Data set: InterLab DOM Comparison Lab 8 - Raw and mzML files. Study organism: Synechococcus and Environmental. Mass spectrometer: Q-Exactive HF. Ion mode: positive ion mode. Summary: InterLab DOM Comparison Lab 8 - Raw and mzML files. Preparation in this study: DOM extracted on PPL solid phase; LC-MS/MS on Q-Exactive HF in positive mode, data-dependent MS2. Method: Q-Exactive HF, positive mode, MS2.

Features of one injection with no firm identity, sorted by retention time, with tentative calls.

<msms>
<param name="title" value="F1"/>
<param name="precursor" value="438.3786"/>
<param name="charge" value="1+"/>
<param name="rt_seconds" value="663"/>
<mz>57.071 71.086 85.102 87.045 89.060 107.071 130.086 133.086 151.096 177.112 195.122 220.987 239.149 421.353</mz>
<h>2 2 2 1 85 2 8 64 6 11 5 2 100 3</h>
<ann>"" "" "" "" "" "" "" "" "C6H15O4+" "" "C8H19O5+" "" "C10H23O6+" ""</ann>
</msms>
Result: Likely formula C23H48O6 ([M+NH4]+, ion C23H52NO6+). (p = 0.90).
Chance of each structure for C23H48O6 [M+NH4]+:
- 2-[2-[2-[2-(2-tridecoxyethoxy)ethoxy]ethoxy]ethoxy]ethanol, CCCCCCCCCCCCCOCCOCCOCCOCCOCCO: 0.20
- CCCCCCCCCCCC(C)OCCOCCOCCOCCOCCO (in silico): 0.11
- none of these: 0.69

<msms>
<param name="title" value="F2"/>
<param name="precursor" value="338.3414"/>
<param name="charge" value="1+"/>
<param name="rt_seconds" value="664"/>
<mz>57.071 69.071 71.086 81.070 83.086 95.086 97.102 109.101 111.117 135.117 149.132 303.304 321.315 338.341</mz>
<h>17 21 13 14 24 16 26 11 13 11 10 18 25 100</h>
<ann>"C4H9+" "C5H9+" "C5H11+" "C6H9+" "C6H11+" "C7H11+" "C7H13+" "C8H13+" "C8H15+" "C10H15+" "C11H17+" "C22H39+ (loss of H2O + NH3)" "C22H41O+ (loss of NH3)" "precursor"</ann>
</msms>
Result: Tentatively the lipid FA 22:1 amide (C22H43NO, [M+H]+). (p = 0.58)

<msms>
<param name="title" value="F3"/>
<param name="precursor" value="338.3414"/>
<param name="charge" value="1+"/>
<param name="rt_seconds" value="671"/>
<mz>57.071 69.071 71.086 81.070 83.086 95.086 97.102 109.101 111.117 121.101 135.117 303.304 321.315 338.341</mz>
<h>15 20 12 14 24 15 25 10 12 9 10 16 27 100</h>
<ann>"C4H9+" "C5H9+" "C5H11+" "C6H9+" "C6H11+" "C7H11+" "C7H13+" "C8H13+" "C8H15+" "C9H13+" "C10H15+" "C22H39+ (loss of H2O + NH3)" "C22H41O+ (loss of NH3)" "precursor"</ann>
</msms>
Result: Likely formula C22H43NO ([M+H]+, ion C22H44NO+). (p = 0.95)

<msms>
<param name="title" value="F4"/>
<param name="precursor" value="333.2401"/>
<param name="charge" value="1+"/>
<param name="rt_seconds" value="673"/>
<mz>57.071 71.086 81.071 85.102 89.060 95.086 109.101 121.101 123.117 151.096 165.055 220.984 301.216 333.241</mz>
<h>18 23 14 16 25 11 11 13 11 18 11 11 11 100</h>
<ann>"C4H9+" "C5H11+" "C6H9+" "C6H13+" "" "C7H11+" "C8H13+" "C9H13+" "C9H15+" "" "" "" "" "precursor"</ann>
</msms>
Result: Best ion formula, uncertain: C19H34NaO3+. This ion alone may not settle the call. (p = 0.71)

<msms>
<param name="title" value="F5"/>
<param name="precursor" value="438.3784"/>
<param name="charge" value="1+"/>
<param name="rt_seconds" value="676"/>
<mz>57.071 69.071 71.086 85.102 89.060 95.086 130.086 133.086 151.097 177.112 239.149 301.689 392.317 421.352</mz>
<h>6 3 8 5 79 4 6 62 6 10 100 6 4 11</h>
<ann>"C4H9+" "" "C5H11+" "C6H13+" "" "C7H11+" "" "" "C6H15O4+" "" "C10H23O6+" "" "" "C23H49O6+ (loss of NH3)"</ann>
</msms>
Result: Likely formula C23H48O6 ([M+NH4]+, ion C23H52NO6+). Likely class: Organooxygen compounds. (p = 0.88).
Chance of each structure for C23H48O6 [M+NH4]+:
- 2-[2-[2-[2-(2-tridecoxyethoxy)ethoxy]ethoxy]ethoxy]ethanol, CCCCCCCCCCCCCOCCOCCOCCOCCOCCO: 0.20
- CCCCCCCCCCCC(C)OCCOCCOCCOCCOCCO (in silico): 0.11
- none of these: 0.69

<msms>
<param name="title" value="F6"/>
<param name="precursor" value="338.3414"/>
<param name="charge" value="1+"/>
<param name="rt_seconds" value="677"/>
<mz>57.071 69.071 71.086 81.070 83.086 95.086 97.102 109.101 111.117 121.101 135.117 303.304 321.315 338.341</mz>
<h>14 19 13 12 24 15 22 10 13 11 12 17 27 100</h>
<ann>"C4H9+" "C5H9+" "C5H11+" "C6H9+" "C6H11+" "C7H11+" "C7H13+" "C8H13+" "C8H15+" "C9H13+" "C10H15+" "C22H39+ (loss of H2O + NH3)" "C22H41O+ (loss of NH3)" "precursor"</ann>
</msms>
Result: Likely formula C22H43NO ([M+H]+, ion C22H44NO+). (p = 0.95)

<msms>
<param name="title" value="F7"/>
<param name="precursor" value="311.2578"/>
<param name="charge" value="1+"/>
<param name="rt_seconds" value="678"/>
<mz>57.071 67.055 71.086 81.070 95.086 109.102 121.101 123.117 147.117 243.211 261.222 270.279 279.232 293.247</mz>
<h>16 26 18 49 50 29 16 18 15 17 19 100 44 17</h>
<ann>"C4H9+" "C5H7+" "C5H11+" "C6H9+" "C7H11+" "C8H13+" "C9H13+" "C9H15+" "C11H15+" "C18H27+ (loss of CH8O3)" "C18H29O+ (loss of CH6O2)" "" "C18H31O2+ (loss of CH4O)" "C19H33O2+ (loss of H2O)"</ann>
</msms>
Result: Ion formula C19H35O3+; adduct and structure open. (p = 1.00)

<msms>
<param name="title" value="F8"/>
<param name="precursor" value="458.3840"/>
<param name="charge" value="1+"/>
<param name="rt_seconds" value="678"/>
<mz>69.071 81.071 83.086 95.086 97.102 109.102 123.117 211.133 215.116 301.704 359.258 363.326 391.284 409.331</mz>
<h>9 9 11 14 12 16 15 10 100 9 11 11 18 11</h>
<ann>"C5H9+" "C6H9+" "C6H11+" "C7H11+" "C7H13+" "C8H13+" "C9H15+" "C12H19O3+" "" "" "" "C24H43O2+ (loss of C2H9NO3)" "" "C25H45O4+ (loss of CH7NO)"</ann>
</msms>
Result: Best ion formula, uncertain: C26H52NO5+. A better scan would help confirm this. (p = 0.73)

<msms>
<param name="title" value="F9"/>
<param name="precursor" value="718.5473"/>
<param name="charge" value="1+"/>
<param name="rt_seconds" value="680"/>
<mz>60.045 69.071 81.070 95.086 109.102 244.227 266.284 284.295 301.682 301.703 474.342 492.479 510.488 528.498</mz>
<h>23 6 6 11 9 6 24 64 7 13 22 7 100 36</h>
<ann>"C2H6NO+" "C5H9+" "C6H9+" "C7H11+" "C8H13+" "C14H30NO2+" "C18H36N+" "C18H38NO+" "" "" "C25H48NO7+" "C32H62NO2+" "C32H64NO3+" "C32H66NO4+"</ann>
</msms>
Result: Likely formula C39H75NO10 ([M+H]+, ion C39H76NO10+). (p = 0.90).
Chance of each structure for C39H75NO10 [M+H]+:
- CCCCCCCCCCCCCCCC(O)C(COC1OC(C(=O)OC)C(O)C(O)C1O)NC(=O)C(O)CCCCCCCCCCCC: 0.16
- none of these: 0.84

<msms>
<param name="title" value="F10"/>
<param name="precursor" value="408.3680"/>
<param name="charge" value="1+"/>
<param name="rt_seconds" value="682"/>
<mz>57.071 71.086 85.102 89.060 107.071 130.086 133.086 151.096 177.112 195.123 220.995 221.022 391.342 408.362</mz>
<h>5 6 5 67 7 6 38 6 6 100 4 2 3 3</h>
<ann>"C4H9+" "C5H11+" "C6H13+" "" "C4H11O3+" "" "" "C6H15O4+" "" "C8H19O5+" "" "" "" ""</ann>
</msms>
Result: Tentatively 2-[2-[2-(2-tetradecoxyethoxy)ethoxy]ethoxy]ethanol, CCCCCCCCCCCCCCOCCOCCOCCOCCO or a related isomer (C22H46O5, [M+NH4]+). (p = 0.63).
Chance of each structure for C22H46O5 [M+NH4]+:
- 2-[2-[2-(2-tetradecoxyethoxy)ethoxy]ethoxy]ethanol, CCCCCCCCCCCCCCOCCOCCOCCOCCO: 0.63
- none of these: 0.37

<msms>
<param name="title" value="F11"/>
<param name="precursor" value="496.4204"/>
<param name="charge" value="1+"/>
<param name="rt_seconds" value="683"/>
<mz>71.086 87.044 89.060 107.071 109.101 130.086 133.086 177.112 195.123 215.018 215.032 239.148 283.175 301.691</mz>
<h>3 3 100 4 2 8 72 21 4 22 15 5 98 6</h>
<ann>"" "" "" "" "" "" "" "" "" "" "" "C10H23O6+" "C12H27O7+" ""</ann>
</msms>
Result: Likely formula C26H54O7 ([M+NH4]+, ion C26H58NO7+). (p = 0.90).
Chance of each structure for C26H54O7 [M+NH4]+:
- 3,6,9,12,15,18-Hexaoxadotriacontan-1-ol, CCCCCCCCCCCCCCOCCOCCOCCOCCOCCOCCO: 0.30
- CCCCCCCCCCCCC(C)OCCOCCOCCOCCOCCOCCO (in silico): 0.07
- none of these: 0.63

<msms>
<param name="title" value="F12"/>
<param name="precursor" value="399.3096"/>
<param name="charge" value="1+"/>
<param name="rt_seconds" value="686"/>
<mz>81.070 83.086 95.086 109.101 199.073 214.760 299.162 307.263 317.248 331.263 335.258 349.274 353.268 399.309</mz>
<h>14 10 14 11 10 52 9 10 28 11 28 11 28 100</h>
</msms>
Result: Neutral losses: C2H6O to 353.268. Low-mass fragments fit 109.101 C8H13+, 95.086 C7H11+, 83.086 C6H11+, 81.070 C6H9+.

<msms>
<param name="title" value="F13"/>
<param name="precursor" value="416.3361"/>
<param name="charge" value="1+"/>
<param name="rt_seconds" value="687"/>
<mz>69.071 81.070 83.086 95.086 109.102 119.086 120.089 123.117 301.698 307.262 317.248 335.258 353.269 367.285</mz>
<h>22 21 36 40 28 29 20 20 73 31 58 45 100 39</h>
<ann>"C5H9+" "C6H9+" "C6H11+" "C7H11+" "C8H13+" "C9H11+" "" "C9H15+" "" "" "C21H33O2+ (loss of C2H13NO3)" "C21H35O3+ (loss of C2H11NO2)" "C21H37O4+ (loss of C2H9NO)" "C22H39O4+ (loss of CH7NO)"</ann>
</msms>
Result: Likely formula C23H42O5 ([M+NH4]+, ion C23H46NO5+). (p = 0.90)

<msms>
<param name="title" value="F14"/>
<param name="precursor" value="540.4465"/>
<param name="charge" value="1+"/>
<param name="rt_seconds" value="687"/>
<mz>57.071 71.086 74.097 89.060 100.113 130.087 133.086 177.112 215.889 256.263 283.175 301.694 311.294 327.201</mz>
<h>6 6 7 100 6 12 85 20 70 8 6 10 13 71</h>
<ann>"C4H9+" "C5H11+" "" "" "" "" "" "" "" "C16H34NO+" "C12H27O7+" "" "" "C14H31O8+"</ann>
</msms>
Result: Tentatively CCCCCCCCCCCCCCOCCOCCOCCOCCOCCOCCOCCO or a related isomer (C28H58O8, [M+NH4]+). Likely class: Organooxygen compounds. (p = 0.56).
Chance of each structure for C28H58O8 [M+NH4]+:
- CCCCCCCCCCCCCCOCCOCCOCCOCCOCCOCCOCCO: 0.56
- none of these: 0.44

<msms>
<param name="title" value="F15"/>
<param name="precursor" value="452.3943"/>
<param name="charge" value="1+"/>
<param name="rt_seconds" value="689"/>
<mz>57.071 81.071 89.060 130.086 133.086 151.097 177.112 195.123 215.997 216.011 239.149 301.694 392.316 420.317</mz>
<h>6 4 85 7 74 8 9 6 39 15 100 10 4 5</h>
<ann>"C4H9+" "C6H9+" "" "" "" "C6H15O4+" "" "C8H19O5+" "" "" "C10H23O6+" "" "" ""</ann>
</msms>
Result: [M+NH4]+ of C24H50O6; probably CCCCCCCCCCCCCCOCCOCCOCCOCCOCCO or a near isomer. Likely class: Organooxygen compounds. (p = 0.72).
Chance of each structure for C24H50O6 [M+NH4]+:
- CCCCCCCCCCCCCCOCCOCCOCCOCCOCCO: 0.72
- none of these: 0.28

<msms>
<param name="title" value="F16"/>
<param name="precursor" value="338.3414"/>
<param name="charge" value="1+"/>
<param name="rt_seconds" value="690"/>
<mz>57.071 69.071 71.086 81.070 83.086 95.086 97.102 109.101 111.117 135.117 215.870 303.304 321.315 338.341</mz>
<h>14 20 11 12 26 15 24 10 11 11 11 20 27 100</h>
<ann>"C4H9+" "C5H9+" "C5H11+" "C6H9+" "C6H11+" "C7H11+" "C7H13+" "C8H13+" "C8H15+" "C10H15+" "" "C22H39+ (loss of H2O + NH3)" "C22H41O+ (loss of NH3)" "precursor"</ann>
</msms>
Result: Likely formula C22H43NO ([M+H]+, ion C22H44NO+). (p = 0.95)

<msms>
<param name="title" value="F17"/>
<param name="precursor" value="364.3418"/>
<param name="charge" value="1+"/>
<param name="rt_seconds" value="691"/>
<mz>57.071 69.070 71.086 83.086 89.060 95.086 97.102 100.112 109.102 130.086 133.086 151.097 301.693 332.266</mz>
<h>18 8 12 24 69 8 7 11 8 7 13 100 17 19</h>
<ann>"C4H9+" "C5H9+" "C5H11+" "C6H11+" "" "C7H11+" "C7H13+" "" "C8H13+" "" "" "C6H15O4+" "" ""</ann>
</msms>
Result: Likely formula C20H42O4 ([M+NH4]+, ion C20H46NO4+). (p = 0.81).
Chance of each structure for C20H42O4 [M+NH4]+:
- 2-[2-(2-tetradecoxyethoxy)ethoxy]ethanol, CCCCCCCCCCCCCCOCCOCCOCCO: 0.47
- none of these: 0.53

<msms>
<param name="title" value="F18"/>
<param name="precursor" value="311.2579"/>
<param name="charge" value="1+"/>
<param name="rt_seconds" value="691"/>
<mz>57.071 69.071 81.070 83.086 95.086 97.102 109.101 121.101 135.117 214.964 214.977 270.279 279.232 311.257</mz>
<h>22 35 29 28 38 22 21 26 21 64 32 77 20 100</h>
<ann>"C4H9+" "C5H9+" "C6H9+" "C6H11+" "C7H11+" "C7H13+" "C8H13+" "C9H13+" "C10H15+" "" "" "" "C18H31O2+ (loss of CH4O)" "precursor"</ann>
</msms>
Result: Ion formula C19H35O3+; adduct and structure open. (p = 1.00)

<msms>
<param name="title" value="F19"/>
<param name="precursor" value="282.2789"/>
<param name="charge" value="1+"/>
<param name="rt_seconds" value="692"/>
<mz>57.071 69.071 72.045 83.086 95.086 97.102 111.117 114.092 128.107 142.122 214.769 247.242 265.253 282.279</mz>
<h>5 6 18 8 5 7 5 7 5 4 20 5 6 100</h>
<ann>"C4H9+" "C5H9+" "C3H6NO+" "C6H11+" "C7H11+" "C7H13+" "C8H15+" "C6H12NO+" "C7H14NO+" "C8H16NO+" "" "C18H31+ (loss of H2O + NH3)" "C18H33O+ (loss of NH3)" "precursor"</ann>
</msms>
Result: Ion formula C18H36NO+; adduct and structure open. (p = 1.00)

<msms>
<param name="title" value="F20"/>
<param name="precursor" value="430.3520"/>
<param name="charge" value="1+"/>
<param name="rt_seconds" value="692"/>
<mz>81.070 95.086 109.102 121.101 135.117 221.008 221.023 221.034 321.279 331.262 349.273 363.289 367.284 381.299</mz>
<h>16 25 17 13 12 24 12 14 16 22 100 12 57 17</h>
<ann>"C6H9+" "C7H11+" "C8H13+" "C9H13+" "C10H15+" "" "" "" "C21H37O2+" "" "" "C23H39O3+ (loss of CH9NO2)" "C22H39O4+ (loss of C2H9NO)" "C23H41O4+ (loss of CH7NO)"</ann>
</msms>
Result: Likely formula C24H44O5 ([M+NH4]+, ion C24H48NO5+). (p = 0.94).
Chance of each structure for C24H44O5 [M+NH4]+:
- CCCCCCCCCCCCCCCCC1(OC)C=CC(CC(=O)OC)OO1: 0.16
- none of these: 0.84

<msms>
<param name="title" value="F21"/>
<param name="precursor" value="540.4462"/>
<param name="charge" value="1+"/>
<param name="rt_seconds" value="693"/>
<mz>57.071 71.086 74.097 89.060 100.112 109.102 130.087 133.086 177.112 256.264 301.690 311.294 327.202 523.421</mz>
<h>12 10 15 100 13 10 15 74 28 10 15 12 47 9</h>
<ann>"C4H9+" "C5H11+" "" "" "" "C8H13+" "" "" "" "C16H34NO+" "" "" "C14H31O8+" "C28H59O8+ (loss of NH3)"</ann>
</msms>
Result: Tentatively CCCCCCCCCCCCCCOCCOCCOCCOCCOCCOCCOCCO or a related isomer (C28H58O8, [M+NH4]+). (p = 0.56).
Chance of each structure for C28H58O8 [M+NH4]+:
- CCCCCCCCCCCCCCOCCOCCOCCOCCOCCOCCOCCO: 0.56
- none of these: 0.44

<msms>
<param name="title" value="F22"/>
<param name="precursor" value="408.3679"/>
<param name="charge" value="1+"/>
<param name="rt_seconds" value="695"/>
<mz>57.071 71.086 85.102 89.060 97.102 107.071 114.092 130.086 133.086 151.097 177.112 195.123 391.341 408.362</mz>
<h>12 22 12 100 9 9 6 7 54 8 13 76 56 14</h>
<ann>"C4H9+" "C5H11+" "C6H13+" "" "C7H13+" "C4H11O3+" "" "" "" "C6H15O4+" "" "C8H19O5+" "" ""</ann>
</msms>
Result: Tentatively 2-[2-[2-(2-tetradecoxyethoxy)ethoxy]ethoxy]ethanol, CCCCCCCCCCCCCCOCCOCCOCCOCCO or a related isomer (C22H46O5, [M+NH4]+). (p = 0.68).
Chance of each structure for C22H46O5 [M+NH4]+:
- 2-[2-[2-(2-tetradecoxyethoxy)ethoxy]ethoxy]ethanol, CCCCCCCCCCCCCCOCCOCCOCCOCCO: 0.68
- none of these: 0.32

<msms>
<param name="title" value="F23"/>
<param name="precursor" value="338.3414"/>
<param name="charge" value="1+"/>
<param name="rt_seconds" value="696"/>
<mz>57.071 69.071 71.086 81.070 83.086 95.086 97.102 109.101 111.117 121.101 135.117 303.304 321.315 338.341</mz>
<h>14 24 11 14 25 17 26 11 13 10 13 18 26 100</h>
<ann>"C4H9+" "C5H9+" "C5H11+" "C6H9+" "C6H11+" "C7H11+" "C7H13+" "C8H13+" "C8H15+" "C9H13+" "C10H15+" "C22H39+ (loss of H2O + NH3)" "C22H41O+ (loss of NH3)" "precursor"</ann>
</msms>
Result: Tentatively the lipid FA 22:1 amide (C22H43NO, [M+H]+). (p = 0.58)

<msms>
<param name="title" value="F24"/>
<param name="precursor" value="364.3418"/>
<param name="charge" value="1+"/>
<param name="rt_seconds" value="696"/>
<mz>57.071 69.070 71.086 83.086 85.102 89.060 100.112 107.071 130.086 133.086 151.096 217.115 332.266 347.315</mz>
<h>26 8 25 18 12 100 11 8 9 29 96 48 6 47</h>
<ann>"C4H9+" "C5H9+" "C5H11+" "C6H11+" "C6H13+" "" "" "C4H11O3+" "" "" "C6H15O4+" "" "" "C20H43O4+ (loss of NH3)"</ann>
</msms>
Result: Tentatively 2-[2-(2-tetradecoxyethoxy)ethoxy]ethanol, CCCCCCCCCCCCCCOCCOCCOCCO or a related isomer (C20H42O4, [M+NH4]+). (p = 0.57).
Chance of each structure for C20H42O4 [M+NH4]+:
- 2-[2-(2-tetradecoxyethoxy)ethoxy]ethanol, CCCCCCCCCCCCCCOCCOCCOCCO: 0.57
- none of these: 0.43

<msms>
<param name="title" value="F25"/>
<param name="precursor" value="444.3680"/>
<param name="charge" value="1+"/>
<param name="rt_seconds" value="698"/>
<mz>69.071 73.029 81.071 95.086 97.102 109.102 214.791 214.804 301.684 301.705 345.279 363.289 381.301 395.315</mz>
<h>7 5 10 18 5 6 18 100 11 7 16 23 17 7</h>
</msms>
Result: Likely formula C25H46O5 ([M+NH4]+, ion C25H50NO5+).

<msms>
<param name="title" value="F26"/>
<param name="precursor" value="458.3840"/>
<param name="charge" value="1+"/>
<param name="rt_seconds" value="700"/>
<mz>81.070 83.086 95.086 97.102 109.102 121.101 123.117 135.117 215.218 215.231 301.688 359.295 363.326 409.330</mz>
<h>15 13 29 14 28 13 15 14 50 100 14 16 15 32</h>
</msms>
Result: Likely formula C26H48O5 ([M+NH4]+, ion C26H52NO5+).

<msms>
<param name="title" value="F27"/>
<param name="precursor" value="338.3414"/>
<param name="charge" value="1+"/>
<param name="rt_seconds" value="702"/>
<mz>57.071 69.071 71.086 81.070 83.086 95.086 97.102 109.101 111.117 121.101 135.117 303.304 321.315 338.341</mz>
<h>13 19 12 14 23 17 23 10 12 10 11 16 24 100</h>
<ann>"C4H9+" "C5H9+" "C5H11+" "C6H9+" "C6H11+" "C7H11+" "C7H13+" "C8H13+" "C8H15+" "C9H13+" "C10H15+" "C22H39+ (loss of H2O + NH3)" "C22H41O+ (loss of NH3)" "precursor"</ann>
</msms>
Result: Likely formula C22H43NO ([M+H]+, ion C22H44NO+). Likely class: Fatty Acyls. (p = 0.96)

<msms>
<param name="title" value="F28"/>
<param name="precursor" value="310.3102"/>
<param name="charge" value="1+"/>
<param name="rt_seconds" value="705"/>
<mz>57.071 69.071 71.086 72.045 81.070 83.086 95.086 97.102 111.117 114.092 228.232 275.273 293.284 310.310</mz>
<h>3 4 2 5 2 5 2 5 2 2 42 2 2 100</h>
<ann>"C4H9+" "C5H9+" "C5H11+" "C3H6NO+" "C6H9+" "C6H11+" "C7H11+" "C7H13+" "C8H15+" "C6H12NO+" "C14H30NO+ (loss of C6H10)" "C20H35+ (loss of H2O + NH3)" "C20H37O+ (loss of NH3)" "precursor"</ann>
</msms>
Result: Tentatively the lipid FA 20:1 amide (C20H39NO, [M+H]+). (p = 0.50)

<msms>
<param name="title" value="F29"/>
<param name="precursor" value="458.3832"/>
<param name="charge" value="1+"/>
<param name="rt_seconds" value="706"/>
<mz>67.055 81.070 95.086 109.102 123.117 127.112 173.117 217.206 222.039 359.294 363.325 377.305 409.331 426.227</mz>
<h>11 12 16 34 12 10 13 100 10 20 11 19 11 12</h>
<ann>"C5H7+" "C6H9+" "C7H11+" "C8H13+" "C9H15+" "C8H15O+" "C9H17O3+" "" "" "C24H39O2+ (loss of C2H13NO3)" "C24H43O2+ (loss of C2H9NO3)" "C24H41O3+ (loss of C2H11NO2)" "C25H45O4+ (loss of CH7NO)" ""</ann>
</msms>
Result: Likely formula C26H48O5 ([M+NH4]+, ion C26H52NO5+). A better scan would help confirm this. (p = 0.90)
